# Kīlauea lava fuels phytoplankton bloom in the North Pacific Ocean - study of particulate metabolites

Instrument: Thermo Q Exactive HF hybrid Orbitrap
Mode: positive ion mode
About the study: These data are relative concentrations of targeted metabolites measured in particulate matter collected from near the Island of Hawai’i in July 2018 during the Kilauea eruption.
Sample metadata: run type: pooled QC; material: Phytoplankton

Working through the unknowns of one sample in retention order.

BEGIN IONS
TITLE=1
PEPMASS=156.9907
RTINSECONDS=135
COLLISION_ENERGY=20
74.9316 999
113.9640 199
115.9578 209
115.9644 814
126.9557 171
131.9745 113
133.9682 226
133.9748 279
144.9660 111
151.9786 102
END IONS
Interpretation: Reads as inorganic or metal-containing ion. The spectrum may be mixed.

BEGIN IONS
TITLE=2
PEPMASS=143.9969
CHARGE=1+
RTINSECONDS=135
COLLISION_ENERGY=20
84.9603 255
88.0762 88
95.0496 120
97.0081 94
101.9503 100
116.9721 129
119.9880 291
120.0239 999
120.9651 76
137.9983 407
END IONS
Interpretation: No annotation.

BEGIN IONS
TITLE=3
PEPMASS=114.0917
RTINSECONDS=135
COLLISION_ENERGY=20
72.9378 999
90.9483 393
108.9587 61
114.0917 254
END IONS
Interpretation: Ion formula probably C6H12NO+. Much of the strong signal is not assigned to this ion. The spectrum may be mixed.

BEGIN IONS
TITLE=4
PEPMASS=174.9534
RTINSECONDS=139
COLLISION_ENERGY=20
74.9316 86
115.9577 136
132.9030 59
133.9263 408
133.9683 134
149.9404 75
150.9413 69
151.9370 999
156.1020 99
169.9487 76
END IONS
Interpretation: Reads as inorganic or metal-containing ion.

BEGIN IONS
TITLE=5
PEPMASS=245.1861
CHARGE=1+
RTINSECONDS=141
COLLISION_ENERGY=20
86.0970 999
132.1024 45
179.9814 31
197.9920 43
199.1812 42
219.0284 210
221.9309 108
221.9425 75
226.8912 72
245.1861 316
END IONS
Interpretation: C12H25N2O3+; most likely C12H24N2O3 as [M+H]+. No structure assigned. A better scan would help confirm this. The spectrum may be mixed.
Structure candidates for C12H24N2O3 [M+H]+, most likely first: Isoleucylisoleucine, CCC(C)C(N)C(=O)NC(C(=O)O)C(C)CC: 0.05; Leucylleucine, CC(C)CC(N)C(=O)NC(CC(C)C)C(=O)O: 0.05; H-Leu-Ile-OH, CCC(C)C(NC(=O)C(N)CC(C)C)C(=O)O: 0.04; H-Ile-Leu-OH, CCC(C)C(N)C(=O)NC(CC(C)C)C(=O)O: 0.04; none of these: 0.82
Peak assignments: 86.0970 C5H12N+; 132.1024 C6H14NO2+; 199.1812 C11H23N2O+ (CH2O2 lost); 245.1861 C12H25N2O3+ precursor

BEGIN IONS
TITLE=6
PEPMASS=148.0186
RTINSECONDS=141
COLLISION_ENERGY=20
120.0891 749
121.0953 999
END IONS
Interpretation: Reads as inorganic or metal-containing ion. A better scan would help confirm this. The spectrum may be mixed.

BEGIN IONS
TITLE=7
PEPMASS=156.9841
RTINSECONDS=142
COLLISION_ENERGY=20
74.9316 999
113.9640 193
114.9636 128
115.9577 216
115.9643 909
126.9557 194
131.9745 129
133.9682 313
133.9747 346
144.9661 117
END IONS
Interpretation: Reads as inorganic or metal-containing ion. The spectrum may be mixed.

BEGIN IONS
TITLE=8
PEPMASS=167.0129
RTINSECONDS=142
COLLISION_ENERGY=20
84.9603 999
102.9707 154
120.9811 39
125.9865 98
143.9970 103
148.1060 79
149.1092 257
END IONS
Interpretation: Reads as inorganic or metal-containing ion.

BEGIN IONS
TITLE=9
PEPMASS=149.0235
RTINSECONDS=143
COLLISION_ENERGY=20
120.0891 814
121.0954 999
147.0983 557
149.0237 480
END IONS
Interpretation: Ion formula probably C8H5O3+. A better scan would help confirm this. The spectrum may be mixed.

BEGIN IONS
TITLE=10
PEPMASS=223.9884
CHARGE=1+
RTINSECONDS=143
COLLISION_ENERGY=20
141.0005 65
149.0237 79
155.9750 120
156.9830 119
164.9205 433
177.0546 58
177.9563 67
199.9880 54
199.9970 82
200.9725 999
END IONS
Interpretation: Reads as inorganic or metal-containing ion.

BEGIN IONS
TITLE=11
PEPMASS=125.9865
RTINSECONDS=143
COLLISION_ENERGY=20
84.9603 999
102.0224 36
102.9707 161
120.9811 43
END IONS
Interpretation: Reads as calcium adduct ion (CaC3H4NO2+).

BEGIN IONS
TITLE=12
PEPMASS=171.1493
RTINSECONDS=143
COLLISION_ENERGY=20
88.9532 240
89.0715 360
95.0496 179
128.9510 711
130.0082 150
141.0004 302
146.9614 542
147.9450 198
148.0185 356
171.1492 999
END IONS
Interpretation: Ion formula probably C9H19N2O+. Much of the strong signal is not assigned to this ion. The spectrum may be mixed.

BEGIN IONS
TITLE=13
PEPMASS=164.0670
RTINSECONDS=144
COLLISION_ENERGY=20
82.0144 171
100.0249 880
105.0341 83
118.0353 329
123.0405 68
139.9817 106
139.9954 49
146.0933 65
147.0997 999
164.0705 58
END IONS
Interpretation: Reads as magnesium adduct ion (MgC6H10N3O+).

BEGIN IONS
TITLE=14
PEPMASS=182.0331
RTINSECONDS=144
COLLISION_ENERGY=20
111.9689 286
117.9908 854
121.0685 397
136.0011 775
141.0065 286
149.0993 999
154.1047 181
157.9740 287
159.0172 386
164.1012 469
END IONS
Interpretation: Not annotated.

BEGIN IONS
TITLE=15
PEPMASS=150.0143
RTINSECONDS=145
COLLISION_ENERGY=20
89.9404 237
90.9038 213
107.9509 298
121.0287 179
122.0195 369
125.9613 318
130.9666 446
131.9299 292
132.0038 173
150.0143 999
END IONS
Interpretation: Reads as inorganic or metal-containing ion. The spectrum may be mixed.

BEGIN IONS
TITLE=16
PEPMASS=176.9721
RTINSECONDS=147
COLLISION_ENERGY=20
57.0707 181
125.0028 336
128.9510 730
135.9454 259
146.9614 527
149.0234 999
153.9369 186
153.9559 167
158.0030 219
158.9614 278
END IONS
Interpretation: Reads as iron adduct ion (FeC3H7NO4+). The spectrum may be mixed.

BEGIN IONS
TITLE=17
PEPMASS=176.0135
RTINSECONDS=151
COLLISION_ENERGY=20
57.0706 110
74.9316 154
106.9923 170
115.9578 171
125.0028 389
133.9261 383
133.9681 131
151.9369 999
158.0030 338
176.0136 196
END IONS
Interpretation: Reads as inorganic or metal-containing ion. The spectrum may be mixed.

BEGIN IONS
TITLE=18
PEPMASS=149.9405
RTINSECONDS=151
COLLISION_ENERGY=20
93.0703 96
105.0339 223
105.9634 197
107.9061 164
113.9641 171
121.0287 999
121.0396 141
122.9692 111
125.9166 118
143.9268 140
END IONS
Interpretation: No confident match or formula. The spectrum may be mixed.

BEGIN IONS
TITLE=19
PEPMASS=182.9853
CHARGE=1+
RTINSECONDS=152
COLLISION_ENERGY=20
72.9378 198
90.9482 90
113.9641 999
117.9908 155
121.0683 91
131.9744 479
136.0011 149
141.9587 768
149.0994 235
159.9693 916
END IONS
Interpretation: Reads as inorganic or metal-containing ion.

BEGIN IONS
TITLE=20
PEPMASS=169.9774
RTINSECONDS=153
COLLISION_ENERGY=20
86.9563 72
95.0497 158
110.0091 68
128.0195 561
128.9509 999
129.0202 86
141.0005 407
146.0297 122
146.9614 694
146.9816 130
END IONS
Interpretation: Reads as iron adduct ion (FeC4H6N2O2+).

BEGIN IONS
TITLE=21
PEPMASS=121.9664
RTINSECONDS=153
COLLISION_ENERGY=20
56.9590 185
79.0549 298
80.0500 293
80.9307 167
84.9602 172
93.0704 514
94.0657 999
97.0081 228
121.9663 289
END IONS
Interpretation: Unassigned. The spectrum may be mixed.

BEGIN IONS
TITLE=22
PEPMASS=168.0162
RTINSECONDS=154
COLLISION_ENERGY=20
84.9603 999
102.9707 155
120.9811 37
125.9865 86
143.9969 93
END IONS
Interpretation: Reads as inorganic or metal-containing ion. The spectrum may be mixed.

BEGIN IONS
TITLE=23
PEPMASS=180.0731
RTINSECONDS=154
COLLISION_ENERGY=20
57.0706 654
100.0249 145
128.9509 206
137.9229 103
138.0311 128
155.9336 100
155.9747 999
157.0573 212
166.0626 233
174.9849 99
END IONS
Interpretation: Not annotated.

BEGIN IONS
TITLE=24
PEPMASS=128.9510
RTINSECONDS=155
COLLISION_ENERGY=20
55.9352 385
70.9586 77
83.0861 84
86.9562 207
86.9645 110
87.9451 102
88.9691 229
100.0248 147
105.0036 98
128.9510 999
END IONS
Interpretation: Reads as inorganic or metal-containing ion.

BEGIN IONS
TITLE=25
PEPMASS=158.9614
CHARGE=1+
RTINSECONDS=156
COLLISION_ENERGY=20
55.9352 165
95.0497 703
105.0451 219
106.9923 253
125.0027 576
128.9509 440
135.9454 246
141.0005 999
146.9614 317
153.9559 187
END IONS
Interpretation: Losses from the precursor: CH2O to 128.9509.

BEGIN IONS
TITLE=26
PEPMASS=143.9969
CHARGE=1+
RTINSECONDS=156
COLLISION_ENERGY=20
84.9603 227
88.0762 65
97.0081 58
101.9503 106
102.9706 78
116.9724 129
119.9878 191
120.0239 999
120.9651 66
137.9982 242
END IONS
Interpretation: Losses from the precursor: C3H6 to 101.9503.

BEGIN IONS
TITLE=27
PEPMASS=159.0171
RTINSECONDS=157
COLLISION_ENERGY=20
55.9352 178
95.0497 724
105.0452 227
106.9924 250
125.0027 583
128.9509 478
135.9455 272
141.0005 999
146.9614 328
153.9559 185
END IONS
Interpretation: Unknown. The spectrum may be mixed.

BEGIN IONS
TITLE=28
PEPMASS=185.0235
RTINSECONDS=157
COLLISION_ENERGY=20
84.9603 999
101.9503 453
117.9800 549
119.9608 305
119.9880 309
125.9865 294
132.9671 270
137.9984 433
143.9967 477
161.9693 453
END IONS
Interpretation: Reads as inorganic or metal-containing ion. The spectrum may be mixed.

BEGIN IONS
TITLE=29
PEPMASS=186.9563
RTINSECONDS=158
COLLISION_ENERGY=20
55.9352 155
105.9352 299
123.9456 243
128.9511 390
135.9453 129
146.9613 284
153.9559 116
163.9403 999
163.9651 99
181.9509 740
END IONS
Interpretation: Reads as inorganic or metal-containing ion.

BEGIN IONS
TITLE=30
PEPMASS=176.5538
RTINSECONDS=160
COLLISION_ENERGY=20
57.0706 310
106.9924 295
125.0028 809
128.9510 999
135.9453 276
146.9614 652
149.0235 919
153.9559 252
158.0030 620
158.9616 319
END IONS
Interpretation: Reads as inorganic or metal-containing ion. A better scan would help confirm this. The spectrum may be mixed.
